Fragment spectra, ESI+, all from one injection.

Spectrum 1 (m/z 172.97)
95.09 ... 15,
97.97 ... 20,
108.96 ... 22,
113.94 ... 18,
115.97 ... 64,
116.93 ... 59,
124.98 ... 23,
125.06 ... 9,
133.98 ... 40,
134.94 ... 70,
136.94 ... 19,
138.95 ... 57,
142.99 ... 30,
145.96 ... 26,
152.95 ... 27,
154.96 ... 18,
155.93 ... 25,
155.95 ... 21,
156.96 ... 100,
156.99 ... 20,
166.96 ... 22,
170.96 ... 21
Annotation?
Likely inorganic or metal-containing ion. A better scan would help confirm this. Retention 1.8 min.

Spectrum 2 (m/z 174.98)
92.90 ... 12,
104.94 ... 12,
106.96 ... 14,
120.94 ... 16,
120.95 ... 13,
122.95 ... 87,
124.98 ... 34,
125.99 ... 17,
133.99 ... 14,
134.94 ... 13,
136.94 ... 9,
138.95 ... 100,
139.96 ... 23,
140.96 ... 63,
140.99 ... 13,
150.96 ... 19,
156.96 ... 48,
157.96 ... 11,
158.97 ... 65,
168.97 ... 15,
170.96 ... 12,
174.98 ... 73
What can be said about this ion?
Likely inorganic or metal-containing ion. Retention 2.2 min.

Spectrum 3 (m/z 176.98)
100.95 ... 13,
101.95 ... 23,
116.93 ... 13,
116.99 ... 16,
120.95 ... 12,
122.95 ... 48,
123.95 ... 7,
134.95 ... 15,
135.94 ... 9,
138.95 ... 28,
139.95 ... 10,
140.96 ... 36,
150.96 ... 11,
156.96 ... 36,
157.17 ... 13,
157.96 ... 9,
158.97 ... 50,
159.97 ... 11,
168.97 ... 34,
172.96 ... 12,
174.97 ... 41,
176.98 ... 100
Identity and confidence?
Likely inorganic or metal-containing ion. Retention 2.1 min.

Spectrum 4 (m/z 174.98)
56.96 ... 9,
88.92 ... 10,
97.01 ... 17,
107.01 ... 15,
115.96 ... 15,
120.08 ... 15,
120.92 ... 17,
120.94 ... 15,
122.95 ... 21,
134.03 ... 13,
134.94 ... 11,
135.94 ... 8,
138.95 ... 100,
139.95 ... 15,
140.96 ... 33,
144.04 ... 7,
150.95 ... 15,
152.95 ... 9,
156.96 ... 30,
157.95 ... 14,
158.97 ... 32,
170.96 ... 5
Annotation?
Likely inorganic or metal-containing ion. A better scan would help confirm this. Retention 4.3 min.

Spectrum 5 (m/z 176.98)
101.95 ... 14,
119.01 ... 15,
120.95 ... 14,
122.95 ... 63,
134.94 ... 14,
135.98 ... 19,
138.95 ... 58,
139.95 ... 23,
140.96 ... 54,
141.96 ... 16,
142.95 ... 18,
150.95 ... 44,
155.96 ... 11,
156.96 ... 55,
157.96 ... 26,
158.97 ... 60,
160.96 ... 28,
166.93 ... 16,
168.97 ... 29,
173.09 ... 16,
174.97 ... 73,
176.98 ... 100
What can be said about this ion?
Likely inorganic or metal-containing ion. Retention 2.5 min.

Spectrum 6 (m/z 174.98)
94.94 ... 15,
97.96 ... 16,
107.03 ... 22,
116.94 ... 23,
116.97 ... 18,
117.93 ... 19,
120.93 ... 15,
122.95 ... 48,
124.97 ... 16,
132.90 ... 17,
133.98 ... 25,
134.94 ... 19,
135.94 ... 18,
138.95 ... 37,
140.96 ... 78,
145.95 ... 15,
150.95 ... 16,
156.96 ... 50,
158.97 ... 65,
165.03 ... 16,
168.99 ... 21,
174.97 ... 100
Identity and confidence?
Likely inorganic or metal-containing ion. A better scan would help confirm this. Retention 3.6 min.

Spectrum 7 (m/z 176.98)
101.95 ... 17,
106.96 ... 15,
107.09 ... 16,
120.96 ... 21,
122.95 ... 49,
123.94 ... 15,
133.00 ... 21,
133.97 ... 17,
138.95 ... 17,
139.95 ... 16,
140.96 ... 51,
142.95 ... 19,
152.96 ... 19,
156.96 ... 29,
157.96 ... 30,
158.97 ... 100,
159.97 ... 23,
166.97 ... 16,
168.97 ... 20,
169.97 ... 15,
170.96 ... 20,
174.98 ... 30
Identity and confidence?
Likely inorganic or metal-containing ion. Retention 3.7 min.

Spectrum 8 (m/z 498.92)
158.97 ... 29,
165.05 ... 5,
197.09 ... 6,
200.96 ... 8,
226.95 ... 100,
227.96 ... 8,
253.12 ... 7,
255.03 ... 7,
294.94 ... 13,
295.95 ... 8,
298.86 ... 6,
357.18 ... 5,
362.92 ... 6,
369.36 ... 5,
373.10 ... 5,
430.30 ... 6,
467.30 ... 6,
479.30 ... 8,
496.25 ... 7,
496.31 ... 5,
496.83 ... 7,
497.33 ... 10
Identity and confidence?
Likely inorganic or metal-containing ion. A better scan would help confirm this. Retention 9.3 min.

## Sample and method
Organism: Acropora yongei
MS platform: maXis
Study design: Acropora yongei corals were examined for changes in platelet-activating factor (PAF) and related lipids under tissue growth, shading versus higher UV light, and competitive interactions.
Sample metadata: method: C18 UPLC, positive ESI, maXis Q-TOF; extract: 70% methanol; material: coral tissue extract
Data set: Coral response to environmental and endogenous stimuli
